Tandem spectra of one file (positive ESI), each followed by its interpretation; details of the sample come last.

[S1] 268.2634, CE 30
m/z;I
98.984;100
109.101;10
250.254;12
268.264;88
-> Tentative composition C17H34NO+. A better scan would help confirm this. tR 116 s.

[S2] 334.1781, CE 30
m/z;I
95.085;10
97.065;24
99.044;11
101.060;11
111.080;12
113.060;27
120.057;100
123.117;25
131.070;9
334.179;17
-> Low-mass fragments fit 131.070 C6H11O3+, 113.060 C6H9O2+, 111.080 C7H11O+, 101.060 C5H9O2+, 99.044 C5H7O2+, 97.065 C6H9O+, 95.085 C7H11+. Tentative formulas, best first: C15H29NO5P+ (score 0.35, explains 75%); C16H29ClNO4+ (score 0.24, explains 75%). The spectrum may be mixed. tR 116 s.

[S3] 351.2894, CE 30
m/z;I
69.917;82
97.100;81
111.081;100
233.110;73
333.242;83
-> Tentative composition C22H39O3+. Much of the strong signal is not assigned to this ion. The spectrum may be mixed. tR 116 s.

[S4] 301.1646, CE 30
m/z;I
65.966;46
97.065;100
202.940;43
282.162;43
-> Ion formula C15H25O6+; adduct and structure open. This ion alone may not settle the call. The spectrum may be mixed. tR 116 s.

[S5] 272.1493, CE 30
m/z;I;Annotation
69.966;35;
92.959;32;
111.044;100;C6H7O2+
123.116;36;C9H15+
167.107;88;C10H15O2+
209.118;66;
255.122;48;C13H19O5+
-> Tentative composition C13H22NO5+. Confidence 0.83. tR 116 s.

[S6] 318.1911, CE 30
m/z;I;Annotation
97.065;100;C6H9O+
98.083;31;
99.044;95;C5H7O2+
101.060;67;C5H9O2+
109.102;38;C8H13+
113.060;58;C6H9O2+
115.075;61;C6H11O2+
157.087;45;
-> Ion C15H28NO6+, likely [M+NH4]+ of C15H24O6; structure open. Confidence 0.89. tR 117 s.

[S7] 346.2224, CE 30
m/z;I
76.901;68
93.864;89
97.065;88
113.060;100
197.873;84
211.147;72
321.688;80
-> Tentative composition C17H32NO6+. A better scan would help confirm this. Much of the strong signal is not assigned to this ion. tR 117 s.

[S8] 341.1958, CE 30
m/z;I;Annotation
97.065;82;C6H9O+
137.097;100;C9H13O+
169.085;65;C9H13O3+
187.780;76;
236.215;80;
-> Tentative composition C18H29O6+. A better scan would help confirm this. Confidence 0.83. The spectrum may be mixed. tR 117 s.

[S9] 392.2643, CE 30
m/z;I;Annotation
88.112;68;C5H14N+
97.065;96;C6H9O+
99.044;76;C5H7O2+
113.060;100;C6H9O2+
149.023;82;C8H5O3+
-> Tentative composition C19H38NO7+. A better scan would help confirm this. Confidence 0.83. The spectrum may be mixed. tR 117 s.

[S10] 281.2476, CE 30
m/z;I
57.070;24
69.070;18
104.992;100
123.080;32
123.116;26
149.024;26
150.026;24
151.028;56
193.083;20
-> Tentative composition C18H33O2+. A better scan would help confirm this. Much of the strong signal is not assigned to this ion. The spectrum may be mixed. tR 117 s.

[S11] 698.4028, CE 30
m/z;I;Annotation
184.073;100;C5H15NO4P+
-> Tentatively the lipid PS 30:5 (C36H60NO10P, [M+H]+). Confidence 0.62. tR 117 s.

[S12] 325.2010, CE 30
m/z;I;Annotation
109.101;42;C8H13+
121.101;77;C9H13+
123.080;48;C8H11O+
123.116;56;C9H15+
127.112;100;C8H15O+
137.096;54;C9H13O+
-> Tentative composition C18H29O5+. Confidence 0.82. The spectrum may be mixed. tR 117 s.
Candidates for C18H28O5 [M+H]+, with the chance of each: Hymeglusin, CC(=CC(=O)O)C=C(C)CC(C)CCCCC1OC(=O)C1CO (0.18) | something else (0.82)

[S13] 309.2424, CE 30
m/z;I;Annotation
123.081;100;C8H11O+
152.941;51;
171.869;47;
-> Tentative composition C19H33O3+. Confidence 0.64. The spectrum may be mixed. tR 118 s.

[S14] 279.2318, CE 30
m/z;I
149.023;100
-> Ion formula C18H31O2+; adduct and structure open. A better scan would help confirm this. Much of the strong signal is not assigned to this ion. The spectrum may be mixed. tR 118 s.

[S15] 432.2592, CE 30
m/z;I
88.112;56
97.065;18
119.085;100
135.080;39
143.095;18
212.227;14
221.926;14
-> Low-mass fragments fit 135.080 C9H11O+, 119.085 C9H11+, 97.065 C6H9O+, 88.112 C5H14N+. The spectrum may be mixed. tR 118 s.

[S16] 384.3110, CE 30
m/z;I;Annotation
57.970;42;
88.112;100;C5H14N+
102.128;37;C6H16N+
123.080;45;C8H11O+
133.862;39;
-> Ion formula C22H42NO4+; adduct and structure open. A better scan would help confirm this. Confidence 0.91. The spectrum may be mixed. tR 118 s.

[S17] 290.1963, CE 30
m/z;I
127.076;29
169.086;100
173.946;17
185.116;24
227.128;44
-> Tentative composition C14H28NO5+. A better scan would help confirm this. Much of the strong signal is not assigned to this ion. The spectrum may be mixed. tR 118 s.

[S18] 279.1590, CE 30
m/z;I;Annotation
57.070;4;
149.023;100;C8H5O3+
-> [M+H]+ of C16H22O4; a weak lead is Dibutyl phthalate, CCCCOC(=O)c1ccccc1C(=O)OCCCC or something close to it. Class: Benzene and substituted derivatives. Confidence 0.55. tR 118 s.
Candidates for C16H22O4 [M+H]+, with the chance of each: Dibutyl phthalate, CCCCOC(=O)c1ccccc1C(=O)OCCCC (0.55) | Diisobutyl phthalate, CC(C)COC(=O)c1ccccc1C(=O)OCC(C)C (0.11) | something else (0.34)

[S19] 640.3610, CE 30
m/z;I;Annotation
86.096;4;
184.073;100;C5H15NO4P+
-> Tentative composition C33H55NO9P+. tR 118 s.

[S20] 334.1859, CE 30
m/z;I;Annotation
95.086;7;C7H11+
97.065;15;C6H9O+
99.045;6;C5H7O2+
101.060;10;C5H9O2+
111.080;6;C7H11O+
113.059;11;C6H9O2+
120.057;100;C8H8O+•
123.117;21;C9H15+
131.070;5;C6H11O3+
169.085;5;C9H13O3+
-> Ion C15H28NO7+, likely [M+NH4]+ of C15H24O7; structure open. A better scan would help confirm this. Confidence 0.84. The spectrum may be mixed. tR 118 s.
Candidates for C15H24O7 [M+NH4]+, with the chance of each: CC1(C)OCC(C2OC(C)(C)OC2C2OC(C)(C)OC2=O)O1 (0.10) | something else (0.90)

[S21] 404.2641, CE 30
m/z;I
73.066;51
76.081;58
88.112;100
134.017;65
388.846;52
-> Tentative composition C20H38NO7+. A better scan would help confirm this. Much of the strong signal is not assigned to this ion. The spectrum may be mixed. tR 118 s.

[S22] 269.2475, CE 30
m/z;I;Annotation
62.060;46;
69.070;34;C5H9+
83.085;50;C6H11+
95.085;27;C7H11+
109.101;100;C8H13+
123.117;65;C9H15+
137.133;58;C10H17+
151.148;29;C11H19+
191.180;32;
233.192;27;
-> Ion C17H33O2+, likely [M+H]+ of C17H32O2; structure open. Confidence 0.70. The spectrum may be mixed. tR 118 s.

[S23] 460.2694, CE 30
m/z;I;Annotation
88.112;13;
119.085;100;C9H11+
123.117;10;C9H15+
135.081;33;C9H11O+
195.121;9;
197.225;8;
363.312;16;
402.377;8;
418.211;9;
419.876;8;
-> Tentative composition C26H38NO6+. A better scan would help confirm this. Confidence 0.80. The spectrum may be mixed. tR 119 s.

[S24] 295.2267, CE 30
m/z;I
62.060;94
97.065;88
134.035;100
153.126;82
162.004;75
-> Ion formula C18H31O3+; adduct and structure open. A better scan would help confirm this. The spectrum may be mixed. tR 119 s.

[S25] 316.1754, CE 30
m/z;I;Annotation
102.091;100;C5H12NO+
111.044;82;C6H7O2+
144.989;43;
216.124;57;
-> Ion formula C15H26NO6+; adduct and structure open. A better scan would help confirm this. Confidence 0.91. The spectrum may be mixed. tR 119 s.

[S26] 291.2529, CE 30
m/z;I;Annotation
57.070;65;C4H9+
71.085;49;C5H11+
85.101;77;C6H13+
89.060;100;
151.097;69;C6H15O4+
-> Likely 2-[2-(2-decoxyethoxy)ethoxy]ethanol, CCCCCCCCCCOCCOCCOCCO or a close isomer (C16H34O4, [M+H]+). Class: Organooxygen compounds. Confidence 0.72. tR 119 s.
Candidates for C16H34O4 [M+H]+, with the chance of each: 2-[2-(2-decoxyethoxy)ethoxy]ethanol, CCCCCCCCCCOCCOCCOCCO (0.72) | something else (0.28)

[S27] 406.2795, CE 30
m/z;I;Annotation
88.112;89;C5H14N+
99.044;66;C5H7O2+
123.116;63;C9H15+
144.102;100;C7H14NO2+
-> Tentative composition C20H40NO7+. This ion alone may not settle the call. Confidence 0.60. The spectrum may be mixed. tR 119 s.

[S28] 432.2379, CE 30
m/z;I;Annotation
88.112;65;C5H14N+
101.060;13;C5H9O2+
119.086;100;C9H11+
135.081;44;C9H11O+
135.914;12;
-> Tentative composition C24H34NO6+. Confidence 0.82. The spectrum may be mixed. tR 119 s.

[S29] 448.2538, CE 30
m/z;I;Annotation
88.112;100;C5H14N+
97.065;32;C6H9O+
99.044;32;C5H7O2+
113.059;46;C6H9O2+
326.789;27;
-> Ion formula C21H38NO9+; adduct and structure open. A better scan would help confirm this. Confidence 0.96. The spectrum may be mixed. tR 119 s.

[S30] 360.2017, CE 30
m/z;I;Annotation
58.897;52;
88.112;100;C5H14N+
120.994;43;
137.096;47;C9H13O+
-> Tentative composition C17H30NO7+. This ion alone may not settle the call. Confidence 0.67. The spectrum may be mixed. tR 119 s.

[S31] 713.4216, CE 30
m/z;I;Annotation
84.081;11;C5H10N+
123.117;25;C9H15+
159.065;6;C7H11O4+
166.159;9;C11H20N+
216.123;100;C10H18NO4+
242.138;6;C12H20NO4+
285.181;12;C14H25N2O4+
298.201;58;C16H28NO4+
499.301;31;C25H43N2O8+
713.421;51;C36H61N2O12+ precursor
-> Tentative composition C36H61N2O12+. Confidence 0.67. tR 120 s.

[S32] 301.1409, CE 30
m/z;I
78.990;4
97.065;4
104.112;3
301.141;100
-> Ion formula C16H22NaO4+; adduct and structure open. This ion alone may not settle the call. tR 120 s.

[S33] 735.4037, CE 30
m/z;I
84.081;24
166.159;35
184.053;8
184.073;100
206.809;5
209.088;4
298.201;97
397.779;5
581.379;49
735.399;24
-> Low-mass fragments fit 166.159 C11H20N+, 84.081 C5H10N+. tR 120 s.

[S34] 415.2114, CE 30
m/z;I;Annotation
59.060;4;
88.112;9;
119.085;100;C9H11+
216.899;3;
338.707;3;
-> Tentative composition C24H31O6+. A better scan would help confirm this. Confidence 0.88. tR 120 s.
Candidates, with the chance of each: Schizandrin, COc1cc2c(c(OC)c1OC)-c1c(cc(OC)c(OC)c1OC)CC(C)(O)C(C)C2 as [M+H-H2O]+ (0.21) | Dimethyldibenzylidene sorbitol, Cc1ccc(C2OC3COC(c4ccc(C)c(C)c4)OC3C(C(O)CO)O2)cc1C as [M+H]+ (0.04) | CCc1ccc(C2OC3COC(c4ccc(CC)cc4)OC3C(C(O)CO)O2)cc1 as [M+H]+ (0.03) | something else (0.72)

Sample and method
Organism: Caenorhabditis elegans
Acquired on: Thermo Orbitrap ID-X Tribrid
This injection: medium: NGM plates with OP50, 51 mM NaCl; time: day 1 adult; method: positive mode lipidomics, C18; genotype: osm-8(dr170) ptr-23(dr180) double mutant; material: whole worms (day 1 adults); chromatography: Reversed phase; Thermo Accucore Vanquish C18+ UHPLC (100 x 2.1mm, 1.5um)
Title: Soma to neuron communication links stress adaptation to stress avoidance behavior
